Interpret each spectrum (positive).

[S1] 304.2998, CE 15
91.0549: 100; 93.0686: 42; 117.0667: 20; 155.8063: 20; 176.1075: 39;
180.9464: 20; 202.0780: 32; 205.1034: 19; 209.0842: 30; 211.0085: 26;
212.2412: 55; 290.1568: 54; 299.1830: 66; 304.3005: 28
Tentatively Benzododecinium, CCCCCCCCCCCC[N+](C)(C)Cc1ccccc1 or a related isomer (C21H38N, [M]+). Some main peaks are unassigned, so the spectrum may be mixed. Eluted at 31.8 min.

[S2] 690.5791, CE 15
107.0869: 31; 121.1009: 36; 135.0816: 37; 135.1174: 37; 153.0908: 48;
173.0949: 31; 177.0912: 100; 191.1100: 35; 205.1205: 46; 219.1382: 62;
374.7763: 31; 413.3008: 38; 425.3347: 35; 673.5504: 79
Losses from the precursor: NH3 to 673.5504. Fragments with one fitting formula: 135.1174 C10H15+, 107.0869 C8H11+. Eluted at 31.8 min.

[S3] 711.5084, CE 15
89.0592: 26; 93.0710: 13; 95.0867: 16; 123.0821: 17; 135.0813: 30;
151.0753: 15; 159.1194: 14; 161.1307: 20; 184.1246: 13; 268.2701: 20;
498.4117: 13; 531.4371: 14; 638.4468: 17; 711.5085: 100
Fragments with one fitting formula: 95.0867 C7H11+, 93.0710 C7H9+, 89.0592 C4H9O2+. Often a marker: 89.0592 (polyethylene glycol unit); isomers are possible. Eluted at 31.8 min.

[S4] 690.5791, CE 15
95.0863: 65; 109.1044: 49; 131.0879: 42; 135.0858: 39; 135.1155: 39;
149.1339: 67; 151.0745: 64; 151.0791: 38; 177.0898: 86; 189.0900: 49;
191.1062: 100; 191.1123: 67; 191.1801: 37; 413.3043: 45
Fragments with one fitting formula: 95.0863 C7H11+. Eluted at 31.8 min.

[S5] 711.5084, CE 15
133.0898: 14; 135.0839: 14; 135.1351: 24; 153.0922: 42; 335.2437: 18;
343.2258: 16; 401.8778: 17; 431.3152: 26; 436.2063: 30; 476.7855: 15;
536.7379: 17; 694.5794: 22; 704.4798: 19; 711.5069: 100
No confident match or formula. Eluted at 31.8 min.

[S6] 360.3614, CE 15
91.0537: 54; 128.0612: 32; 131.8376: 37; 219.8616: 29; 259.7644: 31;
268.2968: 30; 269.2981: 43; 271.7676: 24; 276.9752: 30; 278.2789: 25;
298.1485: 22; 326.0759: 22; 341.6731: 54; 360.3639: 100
Best ion formula, uncertain: C25H46N+. This scan alone may not settle the call. Some main peaks are unassigned, so the spectrum may be mixed. Eluted at 31.8 min.

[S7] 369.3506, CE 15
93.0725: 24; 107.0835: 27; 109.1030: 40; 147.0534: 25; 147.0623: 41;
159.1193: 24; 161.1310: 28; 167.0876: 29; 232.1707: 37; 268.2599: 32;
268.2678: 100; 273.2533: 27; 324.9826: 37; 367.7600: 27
Best ion formula, uncertain: C27H45+. This spectrum alone may not be enough to confirm it. Some main peaks are unassigned, so the spectrum may be mixed. Eluted at 31.8 min.

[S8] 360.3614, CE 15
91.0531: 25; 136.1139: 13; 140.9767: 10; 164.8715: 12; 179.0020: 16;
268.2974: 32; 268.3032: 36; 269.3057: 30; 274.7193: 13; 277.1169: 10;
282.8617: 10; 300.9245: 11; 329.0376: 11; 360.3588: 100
Best ion formula, uncertain: C25H46N+. Eluted at 31.8 min.

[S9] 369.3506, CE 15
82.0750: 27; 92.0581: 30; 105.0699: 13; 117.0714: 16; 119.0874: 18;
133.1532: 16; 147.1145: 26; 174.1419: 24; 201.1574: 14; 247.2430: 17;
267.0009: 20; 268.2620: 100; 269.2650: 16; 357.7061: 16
Best ion formula, uncertain: C27H45+. This spectrum alone may not be enough to confirm it. Some main peaks are unassigned, so the spectrum may be mixed. Eluted at 31.8 min.

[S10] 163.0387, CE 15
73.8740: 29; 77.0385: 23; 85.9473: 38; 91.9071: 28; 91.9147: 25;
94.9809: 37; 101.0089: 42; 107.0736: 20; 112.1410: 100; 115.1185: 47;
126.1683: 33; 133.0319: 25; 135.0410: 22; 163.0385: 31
Best ion formula, uncertain: C9H7O3+. This scan alone may not settle the call. Some main peaks are unassigned, so the spectrum may be mixed. Eluted at 31.9 min.

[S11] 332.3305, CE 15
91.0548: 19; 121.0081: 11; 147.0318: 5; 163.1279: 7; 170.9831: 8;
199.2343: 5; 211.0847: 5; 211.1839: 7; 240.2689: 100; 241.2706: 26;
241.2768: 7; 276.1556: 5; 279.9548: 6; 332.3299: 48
Tentatively Benzyl-dimethyl-tetradecylammonium, CCCCCCCCCCCCCC[N+](C)(C)Cc1ccccc1 or a related isomer (C23H42N, [M]+). Eluted at 31.9 min.
Assigned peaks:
332.3299 = C23H42N+ (precursor)
240.2689 = C16H34N+ (loss of C7H8)
91.0548 = C7H7+
Ranked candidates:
Benzyl-dimethyl-tetradecylammonium, CCCCCCCCCCCCCC[N+](C)(C)Cc1ccccc1 as [M]+ 62%
N-benzylhexadecan-1-amine, CCCCCCCCCCCCCCCCNCc1ccccc1 as [M+H]+ 8%
Piptamine(antibiotic), CCCCCCCCCCCCCCCN(C)Cc1ccccc1 as [M+H]+ 3%
none of these 27%

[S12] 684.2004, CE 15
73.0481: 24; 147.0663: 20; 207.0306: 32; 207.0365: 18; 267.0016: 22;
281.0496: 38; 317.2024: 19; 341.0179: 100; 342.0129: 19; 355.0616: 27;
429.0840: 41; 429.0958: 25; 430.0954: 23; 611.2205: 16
Reads as siloxane background ion. This scan alone may not settle the call. Eluted at 31.9 min.

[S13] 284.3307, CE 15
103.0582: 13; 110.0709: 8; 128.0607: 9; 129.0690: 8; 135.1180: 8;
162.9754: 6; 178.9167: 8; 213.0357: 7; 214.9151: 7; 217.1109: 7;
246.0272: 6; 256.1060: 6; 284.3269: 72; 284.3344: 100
Unknown. Eluted at 31.9 min.

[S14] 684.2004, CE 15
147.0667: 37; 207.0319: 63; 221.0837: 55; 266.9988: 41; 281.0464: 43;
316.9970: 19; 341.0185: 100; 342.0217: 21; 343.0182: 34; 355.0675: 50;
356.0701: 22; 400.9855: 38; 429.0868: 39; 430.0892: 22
Reads as siloxane background ion. Eluted at 31.9 min.

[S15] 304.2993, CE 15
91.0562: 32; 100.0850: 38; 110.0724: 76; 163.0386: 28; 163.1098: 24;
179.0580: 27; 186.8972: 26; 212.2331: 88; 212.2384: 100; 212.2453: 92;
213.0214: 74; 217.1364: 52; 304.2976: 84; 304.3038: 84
Tentatively Benzododecinium, CCCCCCCCCCCC[N+](C)(C)Cc1ccccc1 or a related isomer (C21H38N, [M]+). Some main peaks are unassigned, so the spectrum may be mixed. Eluted at 31.9 min.

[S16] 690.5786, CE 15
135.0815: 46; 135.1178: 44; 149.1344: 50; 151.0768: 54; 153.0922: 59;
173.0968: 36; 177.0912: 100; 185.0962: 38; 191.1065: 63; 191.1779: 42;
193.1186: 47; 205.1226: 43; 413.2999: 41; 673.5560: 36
Losses from the precursor: NH3 to 673.5560. Fragments with one fitting formula: 135.1178 C10H15+. Eluted at 32.0 min.

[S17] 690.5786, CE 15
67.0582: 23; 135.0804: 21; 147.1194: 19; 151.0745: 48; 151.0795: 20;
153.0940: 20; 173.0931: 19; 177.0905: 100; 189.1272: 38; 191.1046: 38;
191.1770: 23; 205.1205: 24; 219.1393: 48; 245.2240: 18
Not annotated. Eluted at 32.0 min.

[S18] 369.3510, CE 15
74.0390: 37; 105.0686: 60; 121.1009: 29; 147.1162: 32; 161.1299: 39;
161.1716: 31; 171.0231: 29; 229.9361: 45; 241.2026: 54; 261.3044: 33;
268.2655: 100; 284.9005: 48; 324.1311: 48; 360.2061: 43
Best ion formula, uncertain: C27H45+. This spectrum alone may not be enough to confirm it. Some main peaks are unassigned, so the spectrum may be mixed. Eluted at 32.0 min.

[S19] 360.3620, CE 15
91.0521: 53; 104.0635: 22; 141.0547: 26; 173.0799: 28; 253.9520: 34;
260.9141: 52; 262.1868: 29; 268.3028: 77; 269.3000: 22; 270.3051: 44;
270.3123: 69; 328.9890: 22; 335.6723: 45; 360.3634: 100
Best ion formula, uncertain: C25H46N+. Some main peaks are unassigned, so the spectrum may be mixed. Eluted at 32.0 min.

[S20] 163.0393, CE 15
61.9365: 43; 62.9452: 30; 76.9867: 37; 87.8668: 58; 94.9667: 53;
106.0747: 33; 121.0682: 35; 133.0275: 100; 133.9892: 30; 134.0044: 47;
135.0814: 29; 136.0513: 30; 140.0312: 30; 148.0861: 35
Best ion formula, uncertain: C9H7O3+. This scan alone may not settle the call. Some main peaks are unassigned, so the spectrum may be mixed. Eluted at 32.0 min.

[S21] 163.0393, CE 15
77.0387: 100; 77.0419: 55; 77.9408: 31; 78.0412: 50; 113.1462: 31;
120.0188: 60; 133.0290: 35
Best ion formula, uncertain: C9H7O3+. This scan alone may not settle the call. Eluted at 32.0 min.
Assigned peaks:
133.0290 = C8H5O2+ (loss of CH2O)
77.0387 = C6H5+ (loss of C3H2O3)
Ranked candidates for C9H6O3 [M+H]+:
3-hydroxycumarine, O=c1oc2ccccc2cc1O 28%
none of these 72%

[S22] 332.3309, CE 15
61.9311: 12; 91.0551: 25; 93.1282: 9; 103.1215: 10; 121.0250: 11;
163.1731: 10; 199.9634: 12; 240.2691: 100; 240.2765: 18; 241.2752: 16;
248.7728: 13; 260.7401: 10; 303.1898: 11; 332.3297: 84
Tentatively Benzyl-dimethyl-tetradecylammonium, CCCCCCCCCCCCCC[N+](C)(C)Cc1ccccc1 or a related isomer (C23H42N, [M]+). Eluted at 32.0 min.
Assigned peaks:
332.3297 = C23H42N+ (precursor)
240.2691 = C16H34N+ (loss of C7H8)
91.0551 = C7H7+
Ranked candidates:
Benzyl-dimethyl-tetradecylammonium, CCCCCCCCCCCCCC[N+](C)(C)Cc1ccccc1 as [M]+ 56%
N-benzylhexadecan-1-amine, CCCCCCCCCCCCCCCCNCc1ccccc1 as [M+H]+ 8%
Piptamine(antibiotic), CCCCCCCCCCCCCCCN(C)Cc1ccccc1 as [M+H]+ 5%
none of these 31%

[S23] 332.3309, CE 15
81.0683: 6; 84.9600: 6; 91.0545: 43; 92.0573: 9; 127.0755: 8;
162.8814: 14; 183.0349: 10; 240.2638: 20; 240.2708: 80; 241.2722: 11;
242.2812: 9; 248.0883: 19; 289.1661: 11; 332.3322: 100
Best ion formula, uncertain: C23H42N+. Eluted at 32.1 min.

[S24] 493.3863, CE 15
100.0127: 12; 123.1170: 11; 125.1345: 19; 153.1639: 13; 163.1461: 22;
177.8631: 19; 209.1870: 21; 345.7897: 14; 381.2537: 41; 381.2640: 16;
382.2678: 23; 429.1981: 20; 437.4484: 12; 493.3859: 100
Fragments with one fitting formula: 153.1639 C11H21+, 123.1170 C9H15+. Eluted at 32.1 min.

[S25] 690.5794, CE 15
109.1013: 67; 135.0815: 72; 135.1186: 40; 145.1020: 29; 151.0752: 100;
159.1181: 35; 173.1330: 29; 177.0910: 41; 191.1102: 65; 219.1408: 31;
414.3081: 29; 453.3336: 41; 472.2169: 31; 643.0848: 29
Fragments with one fitting formula: 109.1013 C8H13+. Eluted at 32.1 min.

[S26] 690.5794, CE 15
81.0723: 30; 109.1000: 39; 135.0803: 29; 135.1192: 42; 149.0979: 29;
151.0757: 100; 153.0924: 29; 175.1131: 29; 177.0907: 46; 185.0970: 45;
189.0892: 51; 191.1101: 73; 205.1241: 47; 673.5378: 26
No annotation. Eluted at 32.1 min.

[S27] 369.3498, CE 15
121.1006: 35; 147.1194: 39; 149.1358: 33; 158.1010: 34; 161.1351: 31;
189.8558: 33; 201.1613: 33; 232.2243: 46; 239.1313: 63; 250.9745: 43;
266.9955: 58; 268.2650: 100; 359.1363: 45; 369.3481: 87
Best ion formula, uncertain: C27H45+. This spectrum alone may not be enough to confirm it. Some main peaks are unassigned, so the spectrum may be mixed. Eluted at 32.1 min.

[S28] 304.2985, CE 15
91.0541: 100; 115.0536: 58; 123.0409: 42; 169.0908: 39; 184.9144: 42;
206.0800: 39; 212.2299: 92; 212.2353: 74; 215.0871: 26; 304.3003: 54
Tentatively Benzododecinium, CCCCCCCCCCCC[N+](C)(C)Cc1ccccc1 or a related isomer (C21H38N, [M]+). Eluted at 32.2 min.

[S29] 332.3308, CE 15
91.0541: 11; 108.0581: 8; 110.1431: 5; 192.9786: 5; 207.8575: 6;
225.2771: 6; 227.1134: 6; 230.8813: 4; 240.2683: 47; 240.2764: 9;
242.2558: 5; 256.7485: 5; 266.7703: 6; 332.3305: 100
Tentatively Benzyl-dimethyl-tetradecylammonium, CCCCCCCCCCCCCC[N+](C)(C)Cc1ccccc1 or a related isomer (C23H42N, [M]+). Eluted at 32.2 min.
Assigned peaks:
332.3305 = C23H42N+ (precursor)
240.2683 = C16H34N+ (loss of C7H8)
91.0541 = C7H7+
Ranked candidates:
Benzyl-dimethyl-tetradecylammonium, CCCCCCCCCCCCCC[N+](C)(C)Cc1ccccc1 as [M]+ 56%
N-benzylhexadecan-1-amine, CCCCCCCCCCCCCCCCNCc1ccccc1 as [M+H]+ 9%
Piptamine(antibiotic), CCCCCCCCCCCCCCCN(C)Cc1ccccc1 as [M+H]+ 9%
none of these 26%

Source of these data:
Instrument: Waters SYNAPT G2-S
